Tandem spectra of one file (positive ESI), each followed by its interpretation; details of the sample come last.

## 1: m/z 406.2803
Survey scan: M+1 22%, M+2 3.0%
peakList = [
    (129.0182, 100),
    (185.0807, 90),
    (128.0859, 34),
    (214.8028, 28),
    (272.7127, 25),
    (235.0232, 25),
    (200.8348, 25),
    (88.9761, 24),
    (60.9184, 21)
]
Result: Likely formula C20H36O7 ([M+NH4]+, ion C20H40NO7+). This scan alone may not settle the call. RT 8.6 min.
Fragment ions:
129.0182 = C5H5O4+
185.0807 = C9H13O4+
Possible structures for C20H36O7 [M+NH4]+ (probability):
CCCCCCOC(=O)C(O)(CC(=O)OCCCC)CC(=O)OCCCC: 0.25
CCCCCCOC(=O)CC(O)(CC(=O)OCCCC)C(=O)OCCCC (in silico): 0.13
tributyl 2-ethoxypropane-1,2,3-tricarboxylate, CCCCOC(=O)CC(CC(=O)OCCCC)(OCC)C(=O)OCCCC: 0.03
something else: 0.59

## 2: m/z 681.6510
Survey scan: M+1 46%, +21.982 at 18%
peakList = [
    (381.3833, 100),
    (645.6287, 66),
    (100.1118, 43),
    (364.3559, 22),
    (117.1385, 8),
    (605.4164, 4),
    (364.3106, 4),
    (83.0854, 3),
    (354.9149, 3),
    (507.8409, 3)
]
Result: [M+H]+ of C42H84N2O4; a weak lead is CCCCCCC(O)CCCCCCCCCCC(=O)NCCCCCCNC(=O)CCCCCCCCCCC(O)CCCCCC or something close to it. RT 9.4 min.
Fragment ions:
100.1118 = C6H14N+
117.1385 = C6H17N2+
364.3559 = C24H46NO+
381.3833 = C24H49N2O+
645.6287 = C42H81N2O2+ (loss of 2 H2O)
Possible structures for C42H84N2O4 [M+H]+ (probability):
CCCCCCC(O)CCCCCCCCCCC(=O)NCCCCCCNC(=O)CCCCCCCCCCC(O)CCCCCC: 0.51
something else: 0.49

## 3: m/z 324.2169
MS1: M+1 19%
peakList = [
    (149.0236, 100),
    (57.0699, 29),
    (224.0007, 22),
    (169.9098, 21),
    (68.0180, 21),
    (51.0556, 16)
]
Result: Ion formula probably C18H30NO4+. RT 2.4 min.
Fragment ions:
57.0699 = C4H9+
149.0236 = C8H5O3+
Possible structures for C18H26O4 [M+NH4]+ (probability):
Monoisodecyl phthalate, CC(C)CCCCCCCOC(=O)c1ccccc1C(=O)O: 0.04
4-decoxycarbonylbenzoic acid, CCCCCCCCCCOC(=O)c1ccc(C(=O)O)cc1 (in silico): 0.04
Ethyl decyl phthalate, CCCCCCCCOC(=O)c1ccccc1C(=O)OCC: 0.03
something else: 0.89

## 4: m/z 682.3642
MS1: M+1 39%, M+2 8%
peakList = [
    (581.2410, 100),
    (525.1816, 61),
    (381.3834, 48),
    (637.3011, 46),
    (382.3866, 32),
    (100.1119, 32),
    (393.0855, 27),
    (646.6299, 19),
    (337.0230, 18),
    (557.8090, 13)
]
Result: By mass alone: 100.1119 C6H14N+. RT 4.6 min.

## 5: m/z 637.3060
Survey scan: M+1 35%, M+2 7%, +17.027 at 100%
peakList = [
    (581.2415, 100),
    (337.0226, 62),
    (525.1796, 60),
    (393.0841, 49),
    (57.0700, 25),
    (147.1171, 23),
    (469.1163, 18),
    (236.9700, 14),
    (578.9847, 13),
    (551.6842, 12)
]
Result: Tentatively CC(C)(C)c1ccc(OP2(=O)OCC3(CO2)COP(=O)(Oc2ccc(C(C)(C)C)cc2C(C)(C)C)OC3)c(C(C)(C)C)c1 (C33H50O8P2, [M+H]+). RT 4.5 min.
Fragment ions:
57.0700 = C4H9+
147.1171 = C11H15+
236.9700 = C6H7O6P2+
337.0226 = C11H15O8P2+
393.0841 = C15H23O8P2+
469.1163 = C21H27O8P2+
525.1796 = C25H35O8P2+
581.2415 = C29H43O8P2+ (loss of C4H8)
Possible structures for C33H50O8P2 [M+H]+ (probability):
CC(C)(C)c1ccc(OP2(=O)OCC3(CO2)COP(=O)(Oc2ccc(C(C)(C)C)cc2C(C)(C)C)OC3)c(C(C)(C)C)c1: 0.63
something else: 0.37

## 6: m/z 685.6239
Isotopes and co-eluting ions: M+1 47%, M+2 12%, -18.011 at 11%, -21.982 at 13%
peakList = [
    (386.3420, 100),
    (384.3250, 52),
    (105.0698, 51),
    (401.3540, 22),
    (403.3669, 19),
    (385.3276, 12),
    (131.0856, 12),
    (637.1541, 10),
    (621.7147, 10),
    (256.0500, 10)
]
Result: Likely formula C44H80N2O3 ([M+H]+, ion C44H81N2O3+). RT 12.4 min.
Fragment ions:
105.0698 = C8H9+
131.0856 = C10H11+
384.3250 = C26H42NO+
386.3420 = C26H44NO+
401.3540 = C26H45N2O+
403.3669 = C26H47N2O+
Possible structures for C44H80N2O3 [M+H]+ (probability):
CCCCCCCCCCCCCCCCCC(=O)NCc1cccc(CNC(=O)CCCCCCCCCCC(O)CCCCCC)c1: 0.30
something else: 0.70

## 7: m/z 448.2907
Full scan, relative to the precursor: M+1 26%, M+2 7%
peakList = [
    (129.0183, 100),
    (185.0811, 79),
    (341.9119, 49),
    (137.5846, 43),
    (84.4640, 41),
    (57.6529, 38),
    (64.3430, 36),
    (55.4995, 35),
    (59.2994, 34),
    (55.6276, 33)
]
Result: Ion formula probably C22H42NO8+. Some main peaks are unassigned, so the spectrum may be mixed. RT 10.0 min.

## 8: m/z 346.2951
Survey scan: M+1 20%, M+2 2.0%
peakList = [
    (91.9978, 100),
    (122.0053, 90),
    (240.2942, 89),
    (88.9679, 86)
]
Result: Ion formula probably C19H40NO4+. Some main peaks are unassigned, so the spectrum may be mixed. RT 6.0 min.

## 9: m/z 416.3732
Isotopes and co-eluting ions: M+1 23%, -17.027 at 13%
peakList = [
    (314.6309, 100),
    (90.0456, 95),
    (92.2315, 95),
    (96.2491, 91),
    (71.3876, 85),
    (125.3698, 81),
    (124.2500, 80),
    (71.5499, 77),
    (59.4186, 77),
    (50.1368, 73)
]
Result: Ion formula probably C24H50NO4+. This scan alone may not settle the call. Some main peaks are unassigned, so the spectrum may be mixed. RT 11.8 min.

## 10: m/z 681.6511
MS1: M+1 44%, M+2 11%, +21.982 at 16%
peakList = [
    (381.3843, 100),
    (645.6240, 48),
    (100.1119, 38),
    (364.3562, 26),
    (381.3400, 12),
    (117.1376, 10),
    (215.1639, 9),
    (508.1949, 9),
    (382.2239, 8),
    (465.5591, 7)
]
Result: Ion formula probably C42H85N2O4+. This scan alone may not settle the call. RT 6.2 min.
Fragment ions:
100.1119 = C6H14N+
117.1376 = C6H17N2+
215.1639 = C12H23O3+
364.3562 = C24H46NO+
381.3843 = C24H49N2O+
Possible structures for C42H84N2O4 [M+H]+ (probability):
CCCCCCC(O)CCCCCCCCCCC(=O)NCCCCCCNC(=O)CCCCCCCCCCC(O)CCCCCC: 0.27
something else: 0.73

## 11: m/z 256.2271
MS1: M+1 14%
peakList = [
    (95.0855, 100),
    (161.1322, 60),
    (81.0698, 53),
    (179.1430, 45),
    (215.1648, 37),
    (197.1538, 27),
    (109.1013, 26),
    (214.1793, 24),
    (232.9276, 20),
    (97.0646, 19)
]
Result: Formula candidates: C15H30NO2+ (score 0.74, explains 78%). Top candidate: [M+H]+ of C15H29NO2. Assuming C15H30NO2+: fragments: 214.1793 C12H24NO2+, 197.1538 C12H21O2+, 179.1430 C12H19O+, 161.1322 C12H17+, 109.1013 C8H13+, 97.0646 C6H9O+, 95.0855 C7H11+, 81.0698 C6H9+. Neutral losses: C3H6 to 214.1793, C3H9N to 197.1538. RT 2.3 min.

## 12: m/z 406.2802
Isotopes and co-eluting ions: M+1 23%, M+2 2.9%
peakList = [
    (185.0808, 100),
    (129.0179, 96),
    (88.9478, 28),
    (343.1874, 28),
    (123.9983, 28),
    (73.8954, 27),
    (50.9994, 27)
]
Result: Ion formula probably C20H40NO7+. This scan alone may not settle the call. RT 8.2 min.
Fragment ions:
129.0179 = C5H5O4+
185.0808 = C9H13O4+
Possible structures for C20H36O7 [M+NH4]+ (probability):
CCCCCCOC(=O)C(O)(CC(=O)OCCCC)CC(=O)OCCCC: 0.18
CCCCCCCCCCCCOC(=O)CC(O)(CC(=O)OCC)C(=O)O: 0.03
CCCCCCCOC(=O)CC(O)(CC(=O)OCCCCCCC)C(=O)O: 0.03
CCCCCCCCCOC(=O)CC(O)(CC(=O)OCCCCC)C(=O)O: 0.03
2-hydroxy-2-(2-oxo-2-tetradecoxyethyl)butanedioic acid, CCCCCCCCCCCCCCOC(=O)CC(O)(CC(=O)O)C(=O)O: 0.03
something else: 0.70

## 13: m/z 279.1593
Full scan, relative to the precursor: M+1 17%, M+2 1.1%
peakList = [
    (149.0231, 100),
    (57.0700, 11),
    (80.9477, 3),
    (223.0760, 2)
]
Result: [M+H]+ of C16H22O4; a weak lead is Dibutyl phthalate, CCCCOC(=O)c1ccccc1C(=O)OCCCC or something close to it. RT 2.5 min.
Fragment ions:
57.0700 = C4H9+
149.0231 = C8H5O3+
Possible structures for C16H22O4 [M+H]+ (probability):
Dibutyl phthalate, CCCCOC(=O)c1ccccc1C(=O)OCCCC: 0.55
Diisobutyl phthalate, CC(C)COC(=O)c1ccccc1C(=O)OCC(C)C: 0.11
something else: 0.34

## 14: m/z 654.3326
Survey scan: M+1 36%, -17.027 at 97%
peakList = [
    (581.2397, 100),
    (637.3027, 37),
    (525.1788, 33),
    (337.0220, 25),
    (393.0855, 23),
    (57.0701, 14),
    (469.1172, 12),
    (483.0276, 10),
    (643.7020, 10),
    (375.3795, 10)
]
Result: Tentatively CC(C)(C)c1ccc(OP2(=O)OCC3(CO2)COP(=O)(Oc2ccc(C(C)(C)C)cc2C(C)(C)C)OC3)c(C(C)(C)C)c1 (C33H50O8P2, [M+NH4]+). RT 5.3 min.
Fragment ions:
57.0701 = C4H9+
337.0220 = C11H15O8P2+
393.0855 = C15H23O8P2+
469.1172 = C21H27O8P2+
525.1788 = C25H35O8P2+
581.2397 = C29H43O8P2+ (loss of C4H11N)
637.3027 = C33H51O8P2+ (loss of NH3)
Possible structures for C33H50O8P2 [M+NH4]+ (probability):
CC(C)(C)c1ccc(OP2(=O)OCC3(CO2)COP(=O)(Oc2ccc(C(C)(C)C)cc2C(C)(C)C)OC3)c(C(C)(C)C)c1: 0.63
something else: 0.37

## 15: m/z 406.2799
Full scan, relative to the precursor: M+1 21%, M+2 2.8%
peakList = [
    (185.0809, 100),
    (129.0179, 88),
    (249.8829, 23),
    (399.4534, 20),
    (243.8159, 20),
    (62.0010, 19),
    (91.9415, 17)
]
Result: Likely formula C20H36O7 ([M+NH4]+, ion C20H40NO7+). This scan alone may not settle the call. RT 10.9 min.
Fragment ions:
129.0179 = C5H5O4+
185.0809 = C9H13O4+
Possible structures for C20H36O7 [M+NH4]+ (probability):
CCCCCCOC(=O)C(O)(CC(=O)OCCCC)CC(=O)OCCCC: 0.25
CCCCCCOC(=O)CC(O)(CC(=O)OCCCC)C(=O)OCCCC (in silico): 0.13
tributyl 2-ethoxypropane-1,2,3-tricarboxylate, CCCCOC(=O)CC(CC(=O)OCCCC)(OCC)C(=O)OCCCC: 0.03
something else: 0.59

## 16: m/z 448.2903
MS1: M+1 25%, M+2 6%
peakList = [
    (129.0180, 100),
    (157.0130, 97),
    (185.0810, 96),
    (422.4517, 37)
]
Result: Ion formula probably C22H42NO8+. RT 11.9 min.
Fragment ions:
129.0180 = C5H5O4+
157.0130 = C6H5O5+
185.0810 = C9H13O4+
Possible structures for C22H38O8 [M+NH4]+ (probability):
2-(2-acetyloxy-2-oxoethyl)-2-tetradecoxybutanedioic acid, CCCCCCCCCCCCCCOC(CC(=O)O)(CC(=O)OC(C)=O)C(=O)O: 0.12
2-(2-hexadecanoyloxy-2-oxoethyl)-2-hydroxybutanedioic acid, CCCCCCCCCCCCCCCC(=O)OC(=O)CC(O)(CC(=O)O)C(=O)O: 0.07
2-hexadecanoyloxypropane-1,2,3-tricarboxylic acid, CCCCCCCCCCCCCCCC(=O)OC(CC(=O)O)(CC(=O)O)C(=O)O: 0.04
something else: 0.77

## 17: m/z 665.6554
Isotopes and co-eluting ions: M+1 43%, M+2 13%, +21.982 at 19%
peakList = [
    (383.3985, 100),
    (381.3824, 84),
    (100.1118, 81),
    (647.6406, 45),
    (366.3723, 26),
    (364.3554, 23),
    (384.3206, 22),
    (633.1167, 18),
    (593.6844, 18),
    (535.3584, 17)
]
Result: Ion formula probably C42H85N2O3+. The call may need more than this one scan. RT 12.3 min.
Fragment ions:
100.1118 = C6H14N+
364.3554 = C24H46NO+
366.3723 = C24H48NO+
381.3824 = C24H49N2O+
383.3985 = C24H51N2O+
Possible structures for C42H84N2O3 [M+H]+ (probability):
CCCCCCCCCCCCCCCCCC(=O)NCCCCCCNC(=O)CCCCCCCCCCC(O)CCCCCC (in silico): 0.10
something else: 0.90

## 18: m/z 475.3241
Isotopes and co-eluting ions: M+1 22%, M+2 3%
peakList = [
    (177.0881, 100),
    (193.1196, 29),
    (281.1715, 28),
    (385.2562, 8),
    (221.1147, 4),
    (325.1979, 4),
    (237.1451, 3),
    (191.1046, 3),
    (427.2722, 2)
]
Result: Unknown. RT 2.3 min.

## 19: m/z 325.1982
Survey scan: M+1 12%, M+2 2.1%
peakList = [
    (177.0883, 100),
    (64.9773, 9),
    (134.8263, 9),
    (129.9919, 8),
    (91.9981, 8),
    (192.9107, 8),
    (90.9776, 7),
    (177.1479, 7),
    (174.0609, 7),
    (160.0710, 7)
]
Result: Unknown. RT 2.3 min.

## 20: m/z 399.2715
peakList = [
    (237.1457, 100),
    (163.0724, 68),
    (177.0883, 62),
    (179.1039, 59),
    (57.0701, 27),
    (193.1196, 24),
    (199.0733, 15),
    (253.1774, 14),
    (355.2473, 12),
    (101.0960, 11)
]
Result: Formula candidates: C20H40NaO6+ (score 0.27, explains 89%). By mass alone: 101.0960 C6H13O+, 57.0701 C4H9+. The spectrum may be mixed. RT 2.3 min.

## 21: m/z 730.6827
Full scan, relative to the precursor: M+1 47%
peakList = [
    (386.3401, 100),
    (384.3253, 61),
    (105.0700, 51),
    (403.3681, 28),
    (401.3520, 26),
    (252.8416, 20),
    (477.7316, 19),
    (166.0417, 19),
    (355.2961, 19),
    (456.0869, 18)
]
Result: By mass alone: 105.0700 C8H9+. RT 10.6 min.

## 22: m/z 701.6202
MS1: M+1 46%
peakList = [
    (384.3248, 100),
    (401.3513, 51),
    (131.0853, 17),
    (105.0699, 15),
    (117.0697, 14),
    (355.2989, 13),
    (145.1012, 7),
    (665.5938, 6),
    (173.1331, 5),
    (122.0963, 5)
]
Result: [M+H]+ of C44H80N2O4; a weak lead is CCCCCCC(O)CCCCCCCCCCC(=O)NCc1cccc(CNC(=O)CCCCCCCCCCC(O)CCCCCC)c1 or something close to it. RT 7.7 min.
Fragment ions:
105.0699 = C8H9+
117.0697 = C9H9+
122.0963 = C8H12N+
131.0853 = C10H11+
145.1012 = C11H13+
173.1331 = C13H17+
355.2989 = C25H39O+
384.3248 = C26H42NO+
401.3513 = C26H45N2O+
665.5938 = C44H77N2O2+ (loss of 2 H2O)
Possible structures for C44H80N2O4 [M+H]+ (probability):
CCCCCCC(O)CCCCCCCCCCC(=O)NCc1cccc(CNC(=O)CCCCCCCCCCC(O)CCCCCC)c1: 0.52
something else: 0.48

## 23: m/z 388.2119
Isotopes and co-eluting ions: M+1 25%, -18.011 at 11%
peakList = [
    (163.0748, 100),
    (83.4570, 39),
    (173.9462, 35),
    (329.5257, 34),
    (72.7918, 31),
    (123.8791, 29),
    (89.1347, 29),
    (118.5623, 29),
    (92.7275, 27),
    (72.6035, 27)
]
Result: Ion formula probably C22H30NO5+. Some main peaks are unassigned, so the spectrum may be mixed. RT 2.5 min.

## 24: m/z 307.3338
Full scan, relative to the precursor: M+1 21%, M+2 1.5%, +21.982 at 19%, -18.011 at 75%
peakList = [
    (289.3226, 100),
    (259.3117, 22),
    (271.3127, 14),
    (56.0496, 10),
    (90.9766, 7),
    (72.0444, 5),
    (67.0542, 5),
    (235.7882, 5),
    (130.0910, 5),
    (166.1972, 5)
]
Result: Neutral losses: H2O to 289.3226, 2 H2O to 271.3127. By mass alone: 72.0444 C3H6NO+, 67.0542 C5H7+, 56.0496 C3H6N+. RT 2.9 min.

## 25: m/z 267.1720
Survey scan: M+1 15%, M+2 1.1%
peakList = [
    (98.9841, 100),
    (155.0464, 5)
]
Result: [M+H]+ of C12H27O4P, probably Tributyl phosphate, CCCCOP(=O)(OCCCC)OCCCC. RT 2.4 min.
Fragment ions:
98.9841 = H4O4P+
155.0464 = C4H12O4P+
Possible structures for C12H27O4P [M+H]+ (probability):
Tributyl phosphate, CCCCOP(=O)(OCCCC)OCCCC: 0.75
Triisobutyl phosphate, CC(C)COP(=O)(OCC(C)C)OCC(C)C: 0.06
something else: 0.19

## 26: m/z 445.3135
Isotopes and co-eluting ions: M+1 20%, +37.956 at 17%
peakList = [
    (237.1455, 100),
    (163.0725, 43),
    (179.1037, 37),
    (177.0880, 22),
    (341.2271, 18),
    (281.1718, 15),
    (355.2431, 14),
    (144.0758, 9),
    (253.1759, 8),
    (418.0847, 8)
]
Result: Formula candidates: C20H41N6O5+ (score 0.50, explains 68%). Top candidate: [M+H]+ of C20H40N6O5. Assuming C20H41N6O5+: main product ions: 355.2431 C16H31N6O3+, 179.1037 C7H11N6+, 177.0880 C7H9N6+, 163.0725 C6H7N6+, 144.0758 C5H10N3O2+. RT 2.1 min.

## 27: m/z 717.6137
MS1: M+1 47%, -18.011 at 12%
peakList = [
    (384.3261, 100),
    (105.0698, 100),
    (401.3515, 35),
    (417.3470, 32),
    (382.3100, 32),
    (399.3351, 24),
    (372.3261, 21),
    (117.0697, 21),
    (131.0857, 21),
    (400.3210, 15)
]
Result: Formula candidates: C44H81N2O5+ (score 0.32, explains 90%). By mass alone: 131.0857 C10H11+, 117.0697 C9H9+, 105.0698 C8H9+. RT 12.2 min.

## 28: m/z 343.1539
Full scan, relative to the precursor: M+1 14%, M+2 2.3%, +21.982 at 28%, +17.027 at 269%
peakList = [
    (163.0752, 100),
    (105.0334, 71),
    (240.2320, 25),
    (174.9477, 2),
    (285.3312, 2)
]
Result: Tentatively Di(propylene glycol) dibenzoate, CC(COCC(C)OC(=O)c1ccccc1)OC(=O)c1ccccc1 (C20H22O5, [M+H]+). Class: Benzene and substituted derivatives. RT 2.2 min.
Fragment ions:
105.0334 = C7H5O+
163.0752 = C10H11O2+
Possible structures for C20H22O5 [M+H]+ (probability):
Di(propylene glycol) dibenzoate, CC(COCC(C)OC(=O)c1ccccc1)OC(=O)c1ccccc1: 0.59
2-(2-benzoyloxypropoxy)propyl benzoate, CC(COC(=O)c1ccccc1)OCC(C)OC(=O)c1ccccc1: 0.11
3-(3-benzoyloxypropoxy)propyl benzoate, O=C(OCCCOCCCOC(=O)c1ccccc1)c1ccccc1: 0.10
2-(1-benzoyloxypropan-2-yloxy)propyl benzoate, CC(COC(=O)c1ccccc1)OC(C)COC(=O)c1ccccc1: 0.09
something else: 0.11

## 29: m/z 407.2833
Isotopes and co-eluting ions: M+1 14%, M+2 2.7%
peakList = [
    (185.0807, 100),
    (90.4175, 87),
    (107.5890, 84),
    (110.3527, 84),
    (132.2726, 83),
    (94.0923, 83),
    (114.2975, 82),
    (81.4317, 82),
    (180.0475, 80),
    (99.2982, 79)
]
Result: Ion formula probably C20H40NO7+. The selected precursor is its M+1 isotope peak. RT 11.9 min.

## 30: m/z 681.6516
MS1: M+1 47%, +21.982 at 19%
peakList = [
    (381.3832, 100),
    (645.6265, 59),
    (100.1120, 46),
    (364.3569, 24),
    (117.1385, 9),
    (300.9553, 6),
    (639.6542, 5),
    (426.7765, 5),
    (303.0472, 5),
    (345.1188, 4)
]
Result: [M+H]+ of C42H84N2O4; a weak lead is CCCCCCC(O)CCCCCCCCCCC(=O)NCCCCCCNC(=O)CCCCCCCCCCC(O)CCCCCC or something close to it. RT 8.2 min.
Fragment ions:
100.1120 = C6H14N+
117.1385 = C6H17N2+
364.3569 = C24H46NO+
381.3832 = C24H49N2O+
645.6265 = C42H81N2O2+ (loss of 2 H2O)
Possible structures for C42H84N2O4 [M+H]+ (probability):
CCCCCCC(O)CCCCCCCCCCC(=O)NCCCCCCNC(=O)CCCCCCCCCCC(O)CCCCCC: 0.51
something else: 0.49

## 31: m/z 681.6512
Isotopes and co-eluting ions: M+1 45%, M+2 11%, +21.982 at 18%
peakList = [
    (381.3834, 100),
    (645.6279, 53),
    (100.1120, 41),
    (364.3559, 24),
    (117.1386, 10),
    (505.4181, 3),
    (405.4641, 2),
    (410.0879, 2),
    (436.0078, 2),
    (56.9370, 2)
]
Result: [M+H]+ of C42H84N2O4; a weak lead is CCCCCCC(O)CCCCCCCCCCC(=O)NCCCCCCNC(=O)CCCCCCCCCCC(O)CCCCCC or something close to it. Class: Fatty Acyls. RT 9.8 min.
Fragment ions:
100.1120 = C6H14N+
117.1386 = C6H17N2+
364.3559 = C24H46NO+
381.3834 = C24H49N2O+
645.6279 = C42H81N2O2+ (loss of 2 H2O)
Possible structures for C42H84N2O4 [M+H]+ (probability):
CCCCCCC(O)CCCCCCCCCCC(=O)NCCCCCCNC(=O)CCCCCCCCCCC(O)CCCCCC: 0.51
something else: 0.49

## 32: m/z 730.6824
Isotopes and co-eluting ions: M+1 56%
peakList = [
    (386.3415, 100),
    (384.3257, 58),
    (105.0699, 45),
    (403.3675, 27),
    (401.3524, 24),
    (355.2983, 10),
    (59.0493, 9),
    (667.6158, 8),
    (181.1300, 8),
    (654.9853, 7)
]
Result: Formula candidates: C44H93NO4P+ (score 0.44, explains 71%); C46H88N3O3+ (score 0.17, explains 75%). By mass alone: 105.0699 C8H9+, 59.0493 C3H7O+. RT 12.1 min.

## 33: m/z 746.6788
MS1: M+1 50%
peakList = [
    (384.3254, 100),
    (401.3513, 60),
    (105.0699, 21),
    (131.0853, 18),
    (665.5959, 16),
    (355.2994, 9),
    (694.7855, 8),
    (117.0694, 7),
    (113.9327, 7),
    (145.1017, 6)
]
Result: Formula candidates: C44H93NO5P+ (score 0.36, explains 83%). By mass alone: 145.1017 C11H13+, 131.0853 C10H11+, 117.0694 C9H9+, 105.0699 C8H9+. RT 3.2 min.

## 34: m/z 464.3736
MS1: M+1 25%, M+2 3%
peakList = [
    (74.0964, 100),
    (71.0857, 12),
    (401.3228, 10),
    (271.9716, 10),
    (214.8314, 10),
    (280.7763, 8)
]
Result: Ion formula probably C28H50NO4+. RT 11.9 min.
Fragment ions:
71.0857 = C5H11+
74.0964 = C4H12N+

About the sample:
Organism: Homo sapiens
MS platform: Thermo Q Exactive Orbitrap
Method: reversed phase C30, positive mode
Time: 24 hours
Strain: A549
Genotype: wild type
Material: lung cancer cells
Sample: treatment: 10pc FBS and [U-13C6] glucose
Study: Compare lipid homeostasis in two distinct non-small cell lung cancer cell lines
